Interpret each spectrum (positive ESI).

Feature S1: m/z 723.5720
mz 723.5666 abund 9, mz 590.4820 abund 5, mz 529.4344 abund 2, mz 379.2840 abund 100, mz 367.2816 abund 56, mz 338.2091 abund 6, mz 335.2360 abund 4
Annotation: Ranked ion formulas (unconfirmed): C38H79N2O10+ (score 0.11, explains 96%). Observed at 198 s.

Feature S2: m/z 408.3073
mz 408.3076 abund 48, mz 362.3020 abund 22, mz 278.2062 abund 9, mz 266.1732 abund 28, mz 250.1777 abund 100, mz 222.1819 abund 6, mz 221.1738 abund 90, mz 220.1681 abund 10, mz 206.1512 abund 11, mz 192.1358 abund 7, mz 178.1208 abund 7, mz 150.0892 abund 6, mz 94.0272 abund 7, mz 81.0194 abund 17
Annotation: Best ion formula, uncertain: C22H43NNaO4+. This ion alone may not settle the call. (p = 0.59). Observed at 199 s.
Assigned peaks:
m/z 81.0194 CH5O4+
m/z 94.0272 C3H5NNaO+
m/z 150.0892 C7H13NNaO+
m/z 178.1208 C9H17NNaO+
m/z 192.1358 C10H19NNaO+
m/z 206.1512 C11H21NNaO+
m/z 220.1681 C12H23NNaO+
m/z 221.1738 C11H25O4+
m/z 222.1819 C12H25NNaO+
m/z 250.1777 C13H25NNaO2+
m/z 266.1732 C13H25NNaO3+
m/z 362.3020 C21H41NNaO2+
m/z 408.3076 C22H43NNaO4+ precursor

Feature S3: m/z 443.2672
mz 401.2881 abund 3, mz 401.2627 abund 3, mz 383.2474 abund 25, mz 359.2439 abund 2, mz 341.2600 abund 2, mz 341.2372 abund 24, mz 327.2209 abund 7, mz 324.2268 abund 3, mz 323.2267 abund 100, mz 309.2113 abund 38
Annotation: Ranked ion formulas (unconfirmed): C21H39N4O4S+ (score 0.12, explains 89%). Precursor loses C2H4O2 to 383.2474. Observed at 199 s.

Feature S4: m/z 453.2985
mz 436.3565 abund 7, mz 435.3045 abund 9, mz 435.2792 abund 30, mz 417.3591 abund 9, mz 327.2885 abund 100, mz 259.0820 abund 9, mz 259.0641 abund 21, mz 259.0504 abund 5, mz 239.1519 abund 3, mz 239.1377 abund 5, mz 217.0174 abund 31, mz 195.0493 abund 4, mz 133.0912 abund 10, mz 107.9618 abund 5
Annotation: Best ion formula, uncertain: C22H46O7P+. This scan alone may not settle the call. (p = 0.72). Observed at 200 s.
Assigned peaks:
m/z 327.2885 C20H39O3+

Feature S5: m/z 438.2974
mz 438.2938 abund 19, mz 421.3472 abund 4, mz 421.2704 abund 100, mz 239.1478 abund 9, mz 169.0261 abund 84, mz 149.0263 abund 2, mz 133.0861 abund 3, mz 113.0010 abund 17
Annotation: Best ion formula, uncertain: C21H45NO6P+. The call may need more than this one scan. (p = 0.77). Observed at 202 s.
Assigned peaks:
m/z 113.0010 CH6O4P+
m/z 169.0261 C4H10O5P+
m/z 421.2704 C21H42O6P+
m/z 438.2938 C21H45NO6P+ precursor

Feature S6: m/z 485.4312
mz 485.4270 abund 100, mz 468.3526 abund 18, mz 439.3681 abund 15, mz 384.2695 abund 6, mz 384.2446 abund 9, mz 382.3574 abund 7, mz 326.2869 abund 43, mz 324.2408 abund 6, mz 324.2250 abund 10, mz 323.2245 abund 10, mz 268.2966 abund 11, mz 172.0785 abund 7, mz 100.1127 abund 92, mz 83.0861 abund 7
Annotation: Ranked ion formulas (unconfirmed): C28H57N2O4+ (score 0.11, explains 33%). By mass alone: 100.1127 C6H14N+, 83.0861 C6H11+. Observed at 202 s.

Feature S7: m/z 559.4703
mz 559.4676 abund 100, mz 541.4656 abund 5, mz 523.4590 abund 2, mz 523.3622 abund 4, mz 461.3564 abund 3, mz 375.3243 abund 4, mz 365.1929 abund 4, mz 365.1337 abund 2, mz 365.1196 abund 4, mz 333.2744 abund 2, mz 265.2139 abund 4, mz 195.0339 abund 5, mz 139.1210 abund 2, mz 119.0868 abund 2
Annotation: By mass alone: 119.0868 C9H11+. Observed at 203 s.

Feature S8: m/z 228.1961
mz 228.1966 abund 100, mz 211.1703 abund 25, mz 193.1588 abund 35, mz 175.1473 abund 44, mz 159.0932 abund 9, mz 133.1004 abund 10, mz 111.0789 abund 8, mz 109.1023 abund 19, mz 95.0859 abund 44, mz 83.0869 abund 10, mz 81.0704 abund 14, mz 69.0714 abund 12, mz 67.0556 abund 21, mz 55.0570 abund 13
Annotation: Composition C13H26NO2+; not identified further. Likely class: Fatty Acyls. (p = 1.00). Observed at 204 s.
Assigned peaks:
m/z 81.0704 C6H9+
m/z 95.0859 C7H11+
m/z 109.1023 C8H13+
m/z 133.1004 C10H13+
m/z 193.1588 C13H21O+
m/z 211.1703 C13H23O2+
m/z 228.1966 C13H26NO2+ precursor

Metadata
Sample origin: Homo sapiens
Material: fasted plasma
Method: positive mode QTOF
Clinical group: healthy control
Study: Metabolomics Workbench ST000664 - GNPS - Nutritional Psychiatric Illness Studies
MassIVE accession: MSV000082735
